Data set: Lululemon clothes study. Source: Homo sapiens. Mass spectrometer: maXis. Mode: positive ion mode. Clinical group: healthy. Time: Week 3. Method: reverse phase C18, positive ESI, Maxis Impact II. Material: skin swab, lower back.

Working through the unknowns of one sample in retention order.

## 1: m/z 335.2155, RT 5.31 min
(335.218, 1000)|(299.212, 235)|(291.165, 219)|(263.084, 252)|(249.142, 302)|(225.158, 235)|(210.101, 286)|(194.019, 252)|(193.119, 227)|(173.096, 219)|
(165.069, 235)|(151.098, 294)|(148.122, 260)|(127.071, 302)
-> Best ion formula, uncertain: C18H32NaO4+. Another ion of the same compound would help confirm this. Much of the strong signal is not assigned to this ion.

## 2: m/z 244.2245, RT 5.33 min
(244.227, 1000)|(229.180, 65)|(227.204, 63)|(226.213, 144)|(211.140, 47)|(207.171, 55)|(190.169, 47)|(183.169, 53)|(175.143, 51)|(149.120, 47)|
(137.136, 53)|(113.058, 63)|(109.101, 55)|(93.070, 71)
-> Best ion formula, uncertain: C14H30NO2+. This scan alone may not settle the call.

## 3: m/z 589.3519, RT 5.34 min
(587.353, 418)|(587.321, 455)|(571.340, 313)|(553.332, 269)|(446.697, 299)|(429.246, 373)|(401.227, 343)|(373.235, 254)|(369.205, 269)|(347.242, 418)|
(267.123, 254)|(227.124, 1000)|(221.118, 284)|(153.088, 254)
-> Neutral losses: H2O to 571.340, 2 H2O to 553.332.

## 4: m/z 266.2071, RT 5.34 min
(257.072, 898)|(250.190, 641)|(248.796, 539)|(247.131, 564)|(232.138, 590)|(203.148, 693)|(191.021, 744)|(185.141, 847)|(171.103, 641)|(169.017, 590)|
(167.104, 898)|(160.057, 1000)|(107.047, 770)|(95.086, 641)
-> Best ion formula, uncertain: C14H29NNaO2+. Another ion of the same compound would help confirm this.

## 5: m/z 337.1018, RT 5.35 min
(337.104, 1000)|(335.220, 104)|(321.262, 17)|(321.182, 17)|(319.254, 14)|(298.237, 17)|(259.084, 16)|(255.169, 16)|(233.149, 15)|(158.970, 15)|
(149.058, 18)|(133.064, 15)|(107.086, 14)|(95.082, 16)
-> Best ion formula, uncertain: C18H18NaO5+. Another ion of the same compound would help confirm this.

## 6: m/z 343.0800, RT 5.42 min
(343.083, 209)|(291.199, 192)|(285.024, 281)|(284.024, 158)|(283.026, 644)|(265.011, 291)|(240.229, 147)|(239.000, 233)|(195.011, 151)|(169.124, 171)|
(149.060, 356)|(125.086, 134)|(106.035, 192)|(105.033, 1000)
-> No confident match or formula.

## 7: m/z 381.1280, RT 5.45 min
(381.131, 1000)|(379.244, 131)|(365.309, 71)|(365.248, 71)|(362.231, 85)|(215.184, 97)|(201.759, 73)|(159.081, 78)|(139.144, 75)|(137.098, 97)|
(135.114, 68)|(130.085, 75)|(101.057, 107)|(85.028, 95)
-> Best ion formula, uncertain: C20H22NaO6+. Another ion of the same compound would help confirm this.

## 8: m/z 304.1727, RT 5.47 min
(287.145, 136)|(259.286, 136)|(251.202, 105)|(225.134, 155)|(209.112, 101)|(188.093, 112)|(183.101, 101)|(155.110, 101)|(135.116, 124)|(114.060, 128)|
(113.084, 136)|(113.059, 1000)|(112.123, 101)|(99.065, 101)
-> Best ion formula, uncertain: C14H26NO6+. This scan alone may not settle the call.
Candidates for C14H22O6 [M+NH4]+, with the chance of each: C=C(C)C(=O)OCCOCCOCCOC(=O)C(=C)C: 0.22; other: 0.78
Fragment ions: m/z 225.134 C9H21O6+ (C5H5N lost); m/z 188.093 C8H14NO4+; m/z 183.101 C10H15O3+; m/z 135.116 C10H15+; m/z 113.059 C6H9O2+

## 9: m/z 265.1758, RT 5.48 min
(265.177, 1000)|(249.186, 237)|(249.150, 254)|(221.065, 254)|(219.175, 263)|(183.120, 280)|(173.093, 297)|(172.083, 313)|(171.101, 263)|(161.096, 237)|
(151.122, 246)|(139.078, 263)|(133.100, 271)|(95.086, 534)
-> Candidate ion formulas, none certain: C11H25N2O5+ (31% of fragment height).

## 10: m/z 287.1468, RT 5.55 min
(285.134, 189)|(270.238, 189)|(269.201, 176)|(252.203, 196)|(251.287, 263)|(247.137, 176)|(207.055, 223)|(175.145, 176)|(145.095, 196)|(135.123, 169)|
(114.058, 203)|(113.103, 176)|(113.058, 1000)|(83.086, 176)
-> Best ion formula, uncertain: C14H23O6+. This scan alone may not settle the call. Much of the strong signal is not assigned to this ion.

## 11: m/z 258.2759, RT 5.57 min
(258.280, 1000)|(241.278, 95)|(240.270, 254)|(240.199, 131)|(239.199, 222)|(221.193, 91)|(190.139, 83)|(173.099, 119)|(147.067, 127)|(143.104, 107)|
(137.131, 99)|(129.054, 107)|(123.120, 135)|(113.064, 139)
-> Best ion formula, uncertain: C16H36NO+. This scan alone may not settle the call.

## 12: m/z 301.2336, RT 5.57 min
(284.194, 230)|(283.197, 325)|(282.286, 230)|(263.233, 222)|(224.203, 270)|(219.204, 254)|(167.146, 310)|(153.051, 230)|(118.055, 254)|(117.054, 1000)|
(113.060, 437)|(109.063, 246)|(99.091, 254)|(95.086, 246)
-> Small ions: 117.054 C5H9O3+, 99.091 C5H11N2+, 95.086 C7H11+.

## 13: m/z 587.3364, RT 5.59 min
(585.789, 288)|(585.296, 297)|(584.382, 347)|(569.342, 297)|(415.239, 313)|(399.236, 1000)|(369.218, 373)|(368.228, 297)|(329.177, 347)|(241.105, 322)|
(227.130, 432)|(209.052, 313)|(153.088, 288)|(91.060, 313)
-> Best ion formula, uncertain: C30H51O11+. This scan alone may not settle the call. Much of the strong signal is not assigned to this ion.

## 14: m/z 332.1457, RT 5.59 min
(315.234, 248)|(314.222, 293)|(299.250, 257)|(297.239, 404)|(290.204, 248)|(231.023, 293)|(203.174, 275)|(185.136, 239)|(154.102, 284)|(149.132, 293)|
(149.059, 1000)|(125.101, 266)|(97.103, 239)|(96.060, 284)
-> Best ion formula, uncertain: C18H22NO5+. This scan alone may not settle the call. Much of the strong signal is not assigned to this ion.

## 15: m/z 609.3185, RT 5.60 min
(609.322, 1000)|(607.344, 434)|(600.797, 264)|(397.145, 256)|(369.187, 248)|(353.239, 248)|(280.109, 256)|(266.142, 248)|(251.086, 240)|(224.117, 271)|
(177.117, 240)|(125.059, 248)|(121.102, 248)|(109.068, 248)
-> Best ion formula, uncertain: C30H50NaO11+. Another ion of the same compound would help confirm this.

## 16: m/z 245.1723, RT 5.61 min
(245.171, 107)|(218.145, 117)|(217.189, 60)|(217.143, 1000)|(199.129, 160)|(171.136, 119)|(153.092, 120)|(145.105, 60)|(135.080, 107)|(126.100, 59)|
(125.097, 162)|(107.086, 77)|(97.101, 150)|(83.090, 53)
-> [M+H]+ of C13H24O4; best candidate, uncertain: Diethyl azelate, CCOC(=O)CCCCCCCC(=O)OCC. Class: Fatty Acyls.
Candidates for C13H24O4 [M+H]+, with the chance of each: Diethyl azelate, CCOC(=O)CCCCCCCC(=O)OCC: 0.63; other: 0.37
Fragment ions: m/z 217.143 C11H21O4+ (C2H4 lost); m/z 171.136 C10H19O2+ (C3H6O2 lost); m/z 125.097 C8H13O+; m/z 107.086 C8H11+; m/z 97.101 C7H13+

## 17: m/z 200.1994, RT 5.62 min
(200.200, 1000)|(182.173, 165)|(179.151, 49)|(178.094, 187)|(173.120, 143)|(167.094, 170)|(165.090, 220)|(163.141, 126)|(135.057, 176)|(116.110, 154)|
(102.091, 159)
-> Best ion formula, uncertain: C12H26NO+. This scan alone may not settle the call. Much of the strong signal is not assigned to this ion.

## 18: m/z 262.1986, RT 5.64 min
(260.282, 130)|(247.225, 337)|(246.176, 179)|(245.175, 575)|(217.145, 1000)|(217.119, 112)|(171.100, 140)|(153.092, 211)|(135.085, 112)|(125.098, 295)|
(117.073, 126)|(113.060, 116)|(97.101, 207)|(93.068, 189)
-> Best ion formula, uncertain: C13H28NO4+. Another ion of the same compound would help confirm this.
Fragment ions: m/z 245.175 C13H25O4+ (NH3 lost); m/z 217.145 C11H21O4+ (C2H7N lost); m/z 125.098 C8H13O+; m/z 113.060 C6H9O2+; m/z 97.101 C7H13+

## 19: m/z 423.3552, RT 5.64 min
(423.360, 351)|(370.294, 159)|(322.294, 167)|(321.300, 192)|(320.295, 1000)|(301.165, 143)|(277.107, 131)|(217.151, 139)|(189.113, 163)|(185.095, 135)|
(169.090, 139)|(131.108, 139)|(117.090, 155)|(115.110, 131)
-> Best ion formula, uncertain: C25H47N2O3+. This scan alone may not settle the call.

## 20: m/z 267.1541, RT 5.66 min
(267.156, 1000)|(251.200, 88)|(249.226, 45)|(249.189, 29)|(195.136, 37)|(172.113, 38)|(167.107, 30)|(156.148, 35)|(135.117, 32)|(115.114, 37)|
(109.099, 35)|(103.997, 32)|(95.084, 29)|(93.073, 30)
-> Best ion formula, uncertain: C13H24NaO4+. Another ion of the same compound would help confirm this.

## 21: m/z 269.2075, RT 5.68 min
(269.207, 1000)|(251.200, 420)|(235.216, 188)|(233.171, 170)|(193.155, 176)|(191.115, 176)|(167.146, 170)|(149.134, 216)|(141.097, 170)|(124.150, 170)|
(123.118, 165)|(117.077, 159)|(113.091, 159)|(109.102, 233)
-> Small ions: 149.134 C11H17+, 123.118 C9H15+, 109.102 C8H13+.

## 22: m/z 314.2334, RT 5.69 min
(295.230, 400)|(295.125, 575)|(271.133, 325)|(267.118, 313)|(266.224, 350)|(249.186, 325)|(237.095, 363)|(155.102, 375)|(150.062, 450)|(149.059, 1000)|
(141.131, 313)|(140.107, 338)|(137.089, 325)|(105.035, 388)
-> Best ion formula, uncertain: C17H32NO4+. The call may need more than this one scan.

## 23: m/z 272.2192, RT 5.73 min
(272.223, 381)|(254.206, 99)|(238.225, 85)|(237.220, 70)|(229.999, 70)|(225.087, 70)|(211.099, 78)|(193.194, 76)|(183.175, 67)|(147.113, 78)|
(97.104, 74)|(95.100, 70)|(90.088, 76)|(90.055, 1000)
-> Best ion formula, uncertain: C15H30NO3+. Class: Carboxylic acids and derivatives.
Fragment ions: m/z 272.223 precursor; m/z 193.194 C14H25+ (CH5NO3 lost); m/z 183.175 C12H23O+ (C3H7NO2 lost); m/z 90.055 C3H8NO2+

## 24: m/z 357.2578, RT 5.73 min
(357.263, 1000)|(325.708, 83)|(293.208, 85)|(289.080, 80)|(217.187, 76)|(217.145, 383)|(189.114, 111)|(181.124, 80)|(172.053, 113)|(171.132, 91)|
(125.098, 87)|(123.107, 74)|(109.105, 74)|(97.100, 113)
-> Small ions: 97.100 C7H13+.

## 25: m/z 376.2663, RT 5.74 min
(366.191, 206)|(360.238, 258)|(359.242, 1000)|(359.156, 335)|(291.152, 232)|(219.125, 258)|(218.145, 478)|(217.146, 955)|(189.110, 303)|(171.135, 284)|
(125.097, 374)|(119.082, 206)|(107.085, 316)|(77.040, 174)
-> Neutral losses: NH3 to 359.242.

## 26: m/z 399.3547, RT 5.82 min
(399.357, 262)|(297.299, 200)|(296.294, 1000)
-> [M+H]+ of C23H46N2O3; probably pendecamaine, CCCCCCCCCCCCCCCC(=O)NCCC[N+](C)(C)CC(=O)[O-] or a near isomer. Class: Carboxylic acids and derivatives.
Candidates for C23H46N2O3 [M+H]+, with the chance of each: pendecamaine, CCCCCCCCCCCCCCCC(=O)NCCC[N+](C)(C)CC(=O)[O-]: 0.80; other: 0.20
Fragment ions: m/z 399.357 precursor; m/z 296.294 C19H38NO+

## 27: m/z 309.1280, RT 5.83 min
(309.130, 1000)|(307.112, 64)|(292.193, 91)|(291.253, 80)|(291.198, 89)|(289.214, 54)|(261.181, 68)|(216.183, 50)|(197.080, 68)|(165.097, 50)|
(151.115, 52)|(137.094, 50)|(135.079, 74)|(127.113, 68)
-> Best ion formula, uncertain: C14H22NaO6+. Another ion of the same compound would help confirm this.

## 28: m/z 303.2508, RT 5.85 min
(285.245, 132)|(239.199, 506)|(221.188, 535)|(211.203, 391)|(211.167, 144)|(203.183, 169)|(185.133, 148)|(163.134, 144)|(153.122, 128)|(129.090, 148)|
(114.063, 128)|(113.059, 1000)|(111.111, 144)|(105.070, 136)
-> Best ion formula, uncertain: C17H35O4+. This scan alone may not settle the call.
Fragment ions: m/z 285.245 C17H33O3+ (H2O lost); m/z 239.199 C15H27O2+ (C2H8O2 lost); m/z 221.188 C15H25O+ (C2H10O3 lost); m/z 163.134 C8H19O3+; m/z 129.090 C7H13O2+; m/z 113.059 C6H9O2+; m/z 105.070 C8H9+

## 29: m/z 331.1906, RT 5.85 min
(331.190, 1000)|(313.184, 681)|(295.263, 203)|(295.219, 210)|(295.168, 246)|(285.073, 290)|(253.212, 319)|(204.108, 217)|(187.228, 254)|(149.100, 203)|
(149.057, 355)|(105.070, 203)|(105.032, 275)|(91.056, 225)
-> Best ion formula, uncertain: C20H27O4+. Much of the strong signal is not assigned to this ion.
